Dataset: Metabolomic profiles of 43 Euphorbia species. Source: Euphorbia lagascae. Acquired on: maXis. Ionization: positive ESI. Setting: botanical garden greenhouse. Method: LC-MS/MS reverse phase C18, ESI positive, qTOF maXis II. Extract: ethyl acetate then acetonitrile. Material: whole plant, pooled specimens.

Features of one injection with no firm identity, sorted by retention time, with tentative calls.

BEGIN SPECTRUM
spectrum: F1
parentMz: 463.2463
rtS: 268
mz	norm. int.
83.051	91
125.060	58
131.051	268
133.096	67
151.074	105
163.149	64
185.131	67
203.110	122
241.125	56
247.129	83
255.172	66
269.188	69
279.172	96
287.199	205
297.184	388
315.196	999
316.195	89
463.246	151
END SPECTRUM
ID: Tentative composition C29H35O5+.

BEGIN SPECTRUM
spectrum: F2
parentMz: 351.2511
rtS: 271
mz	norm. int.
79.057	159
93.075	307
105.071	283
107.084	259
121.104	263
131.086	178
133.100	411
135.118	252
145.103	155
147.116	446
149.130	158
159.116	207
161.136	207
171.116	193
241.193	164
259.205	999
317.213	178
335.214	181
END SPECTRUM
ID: Fragments with one fitting formula: 159.116 C12H15+, 107.084 C8H11+. Formula: undetermined. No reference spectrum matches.

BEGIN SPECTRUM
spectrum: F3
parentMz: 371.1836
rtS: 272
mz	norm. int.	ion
283.169	148
311.163	661	C20H23O3+ (loss of C2H4O2)
312.168	69
329.174	999	C20H25O4+ (loss of C2H2O)
330.175	99
371.185	369	precursor
END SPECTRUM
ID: Tentative composition C22H27O5+. Possibly formed in the source.

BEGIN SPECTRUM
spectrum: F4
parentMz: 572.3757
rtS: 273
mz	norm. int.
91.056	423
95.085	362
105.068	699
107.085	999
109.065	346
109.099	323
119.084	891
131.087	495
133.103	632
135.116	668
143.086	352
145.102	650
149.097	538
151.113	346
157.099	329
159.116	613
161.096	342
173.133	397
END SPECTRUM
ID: Tentative composition C30H54NO9+.

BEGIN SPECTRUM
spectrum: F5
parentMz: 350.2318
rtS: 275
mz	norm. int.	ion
109.100	113	C8H13+
119.085	119	C9H11+
131.080	92
135.079	141	C9H11O+
135.116	102
147.117	98
163.080	164
171.115	118	C13H15+ (loss of C7H17NO4)
241.120	99
241.201	90
259.203	135	C18H27O+ (loss of C2H5NO3)
269.196	116
287.200	104
297.186	448
315.195	999
333.205	984	C20H29O4+ (loss of NH3)
334.212	123	C20H30O4+•
350.235	241
END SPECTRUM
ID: The ion is C20H32NO4+.

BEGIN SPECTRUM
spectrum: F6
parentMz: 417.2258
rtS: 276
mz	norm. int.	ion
119.086	43
145.100	97	C11H13+
171.118	48
197.137	30
209.136	53	C9H21O5+
251.178	178	C19H23+ (loss of C5H10O6)
253.194	193	C19H25+ (loss of C5H8O6)
269.186	107
279.175	60
297.184	999	C20H25O2+ (loss of C4H8O4)
298.187	158
315.194	113	C20H27O3+ (loss of C4H6O3)
339.195	378
340.198	68
357.203	667	C22H29O4+ (loss of C2H4O2)
358.207	87
END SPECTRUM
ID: Ion C24H33O6+, likely [M+H]+ of C24H32O6; structure open.
Chance of each structure for C24H32O6 [M+H]+: 0.10 C=C1CC23CC1CCC2C1(C)CCC(OC(C)=O)C2(C)C(=O)OC(C3OC(C)=O)C12; 0.90 not listed

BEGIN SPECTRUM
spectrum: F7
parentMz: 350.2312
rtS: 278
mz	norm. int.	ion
139.038	117	C7H7O3+
147.119	128
153.090	101	C9H13O2+ (loss of C11H19NO2)
163.111	64	C11H15O+ (loss of C9H17NO3)
173.132	69
177.090	65	C11H13O2+ (loss of C9H19NO2)
245.152	78	C16H21O2+ (loss of C4H11NO2)
255.136	112	C17H19O2+ (loss of C3H13NO2)
269.189	119	C19H25O+ (loss of CH7NO3)
287.200	131	C19H27O2+ (loss of CH5NO2)
297.183	450	C20H25O2+ (loss of 2 H2O + NH3)
298.190	101	C20H26O2+•
315.194	590	C20H27O3+ (loss of H2O + NH3)
316.201	72
333.206	999
333.253	106
334.210	168
350.231	281	precursor
END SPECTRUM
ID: Ion C20H32NO4+, likely [M+NH4]+ of C20H28O4; structure open.

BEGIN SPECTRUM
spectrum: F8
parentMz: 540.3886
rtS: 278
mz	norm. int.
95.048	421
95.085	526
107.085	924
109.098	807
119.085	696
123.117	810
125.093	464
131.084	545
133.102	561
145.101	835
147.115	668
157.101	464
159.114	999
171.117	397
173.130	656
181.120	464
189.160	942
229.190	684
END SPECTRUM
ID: The ion is C30H54NO7+. A better scan would help confirm this. Some main peaks are unassigned, so the spectrum may be mixed.

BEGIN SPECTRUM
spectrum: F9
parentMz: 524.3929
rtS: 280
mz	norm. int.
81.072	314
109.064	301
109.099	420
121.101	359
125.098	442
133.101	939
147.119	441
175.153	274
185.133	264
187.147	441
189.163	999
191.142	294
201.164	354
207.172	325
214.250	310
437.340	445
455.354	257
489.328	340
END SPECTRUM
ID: The ion is C30H54NO6+.

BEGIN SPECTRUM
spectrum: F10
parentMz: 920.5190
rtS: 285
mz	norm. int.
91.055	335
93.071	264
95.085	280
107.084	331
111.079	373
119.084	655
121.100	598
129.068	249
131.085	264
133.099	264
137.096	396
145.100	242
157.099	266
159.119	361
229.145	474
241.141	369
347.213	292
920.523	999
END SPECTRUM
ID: Fragments with one fitting formula: 145.100 C11H13+, 137.096 C9H13O+, 131.085 C10H11+, 129.068 C10H9+, 119.084 C9H11+, 107.084 C8H11+, 95.085 C7H11+. Formula: undetermined. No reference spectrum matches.

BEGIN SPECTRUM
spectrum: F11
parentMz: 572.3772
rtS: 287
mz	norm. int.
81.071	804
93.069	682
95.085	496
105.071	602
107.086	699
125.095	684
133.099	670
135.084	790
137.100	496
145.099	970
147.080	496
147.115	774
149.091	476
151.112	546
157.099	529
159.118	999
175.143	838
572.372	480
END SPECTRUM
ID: Tentative composition C30H54NO9+.

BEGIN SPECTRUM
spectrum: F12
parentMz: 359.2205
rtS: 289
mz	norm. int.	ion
109.101	37
121.100	49
137.095	49	C9H13O+
139.110	90	C9H15O+
143.084	63	C11H11+
161.095	245	C11H13O+ (loss of C11H18O3)
163.076	45
163.111	61	C11H15O+ (loss of C11H16O3)
173.097	55
203.143	70	C14H19O+ (loss of C8H12O3)
239.142	35
253.188	31
281.189	131	C20H25O+ (loss of C2H6O3)
299.199	999	C20H27O2+ (loss of C2H4O2)
300.203	130
359.218	36	precursor
END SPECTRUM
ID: Ion C22H31O4+, likely [M+H]+ of C22H30O4; structure open. Class: Prenol lipids.

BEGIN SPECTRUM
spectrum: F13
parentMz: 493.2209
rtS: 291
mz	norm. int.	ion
225.126	60	C16H17O+
253.119	109	C17H17O2+
255.174	48	C18H23O+
265.158	96	C19H21O+
271.130	110	C17H19O3+
283.169	137
293.151	156	C20H21O2+
294.156	57
295.166	89	C20H23O2+ (loss of C9H10O5)
311.162	759	C20H23O3+ (loss of C9H10O4)
312.166	103
329.174	999	C20H25O4+ (loss of C9H8O3)
330.176	125
371.183	876	C22H27O5+ (loss of C7H6O2)
372.186	120
457.366	172
458.371	76
493.222	48	precursor
END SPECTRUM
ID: Ion C29H33O7+, likely [M+H]+ of C29H32O7; structure open. Class: Prenol lipids.
Chance of each structure for C29H32O7 [M+H]+: 0.17 Anthoptilide D, CC(=O)OC1C(=O)C=C(C)C2CC3=C(C)C(=O)OC3C=C(C)CCC(OC(=O)c3ccccc3)C21C; 0.83 not listed

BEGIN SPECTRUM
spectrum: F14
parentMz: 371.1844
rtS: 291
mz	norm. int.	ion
107.071	58
161.094	32
255.174	54
275.260	59
283.168	146	C19H23O2+ (loss of C3H4O3)
284.169	44
295.166	33
311.163	647	C20H23O3+ (loss of C2H4O2)
312.165	93
329.173	999	C20H25O4+ (loss of C2H2O)
330.177	128
371.183	344	precursor
END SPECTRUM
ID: Tentative composition C22H27O5+. Possibly formed in the source.

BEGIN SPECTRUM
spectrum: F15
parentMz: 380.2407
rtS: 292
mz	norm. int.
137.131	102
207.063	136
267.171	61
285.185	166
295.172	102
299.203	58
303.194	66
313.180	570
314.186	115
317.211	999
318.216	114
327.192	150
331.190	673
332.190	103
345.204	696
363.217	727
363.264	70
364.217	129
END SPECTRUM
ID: Neutral losses: H2O + NH3 to 345.204. Fragments with one fitting formula: 137.131 C10H17+. Formula: undetermined. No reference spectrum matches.

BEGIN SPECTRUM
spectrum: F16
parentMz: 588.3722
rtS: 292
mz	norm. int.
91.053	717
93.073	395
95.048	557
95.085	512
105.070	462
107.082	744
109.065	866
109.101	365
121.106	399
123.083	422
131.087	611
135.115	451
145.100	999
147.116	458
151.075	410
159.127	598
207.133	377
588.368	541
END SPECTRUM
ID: Fragments with one fitting formula: 145.100 C11H13+, 109.101 C8H13+, 109.065 C7H9O+, 105.070 C8H9+, 95.085 C7H11+, 91.053 C7H7+. Often a marker: 91.053 (benzyl or tropylium); isomers are possible. Formula: undetermined. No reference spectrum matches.

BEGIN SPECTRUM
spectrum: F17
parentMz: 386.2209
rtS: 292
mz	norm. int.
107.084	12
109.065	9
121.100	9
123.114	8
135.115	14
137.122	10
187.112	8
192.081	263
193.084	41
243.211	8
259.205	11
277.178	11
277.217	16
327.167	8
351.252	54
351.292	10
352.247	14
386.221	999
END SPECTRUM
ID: Tentative composition C25H28N3O+.

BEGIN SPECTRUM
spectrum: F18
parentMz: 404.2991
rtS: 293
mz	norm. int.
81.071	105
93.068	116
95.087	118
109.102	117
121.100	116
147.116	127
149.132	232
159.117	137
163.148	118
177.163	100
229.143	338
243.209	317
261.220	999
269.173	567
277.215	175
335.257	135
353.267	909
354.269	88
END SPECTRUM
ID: Ion C21H42NO6+, likely [M+NH4]+ of C21H38O6; structure open.

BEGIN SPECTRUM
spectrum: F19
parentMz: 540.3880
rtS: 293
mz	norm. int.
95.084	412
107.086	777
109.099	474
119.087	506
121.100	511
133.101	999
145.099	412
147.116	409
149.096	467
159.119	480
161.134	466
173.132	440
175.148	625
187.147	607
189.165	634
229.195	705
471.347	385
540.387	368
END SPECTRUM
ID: Tentative composition C30H54NO7+. A better scan would help confirm this.

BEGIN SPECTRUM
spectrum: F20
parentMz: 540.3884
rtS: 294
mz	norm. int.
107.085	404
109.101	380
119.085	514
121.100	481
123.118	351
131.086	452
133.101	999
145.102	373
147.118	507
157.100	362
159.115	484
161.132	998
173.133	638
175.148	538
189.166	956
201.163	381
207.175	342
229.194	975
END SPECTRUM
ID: The ion is C30H54NO7+.

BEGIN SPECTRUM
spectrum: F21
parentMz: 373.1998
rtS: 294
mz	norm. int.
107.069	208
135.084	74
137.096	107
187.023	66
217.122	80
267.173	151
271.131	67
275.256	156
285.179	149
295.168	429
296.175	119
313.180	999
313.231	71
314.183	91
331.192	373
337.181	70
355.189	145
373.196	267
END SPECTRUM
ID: The ion is C22H29O5+. Possibly formed in the source.

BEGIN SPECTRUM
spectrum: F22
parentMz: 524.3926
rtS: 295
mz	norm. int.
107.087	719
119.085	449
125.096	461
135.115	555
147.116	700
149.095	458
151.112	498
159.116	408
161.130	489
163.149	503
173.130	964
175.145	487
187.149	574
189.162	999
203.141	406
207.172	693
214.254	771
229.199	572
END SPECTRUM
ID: Tentative composition C30H54NO6+.

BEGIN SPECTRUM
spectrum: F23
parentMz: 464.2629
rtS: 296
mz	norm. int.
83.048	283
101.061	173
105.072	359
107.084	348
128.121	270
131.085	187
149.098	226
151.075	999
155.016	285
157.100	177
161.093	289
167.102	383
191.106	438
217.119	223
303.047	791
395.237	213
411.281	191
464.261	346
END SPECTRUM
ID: Ion C25H38NO7+, likely [M+NH4]+ of C25H34O7; structure open. Some main peaks are unassigned, so the spectrum may be mixed.

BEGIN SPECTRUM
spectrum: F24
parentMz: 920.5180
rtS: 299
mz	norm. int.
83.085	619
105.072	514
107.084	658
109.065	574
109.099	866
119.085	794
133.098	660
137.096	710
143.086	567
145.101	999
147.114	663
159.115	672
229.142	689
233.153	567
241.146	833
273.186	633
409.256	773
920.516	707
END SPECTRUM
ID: Tentative composition C45H78NO18+.

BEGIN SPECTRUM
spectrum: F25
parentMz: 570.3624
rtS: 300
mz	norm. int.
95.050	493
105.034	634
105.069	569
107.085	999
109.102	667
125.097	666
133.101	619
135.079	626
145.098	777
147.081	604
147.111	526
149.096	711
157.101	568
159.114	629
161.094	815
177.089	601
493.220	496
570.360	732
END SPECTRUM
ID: Fragments with one fitting formula: 149.096 C10H13O+, 107.085 C8H11+, 105.069 C8H9+. Formula: undetermined. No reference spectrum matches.
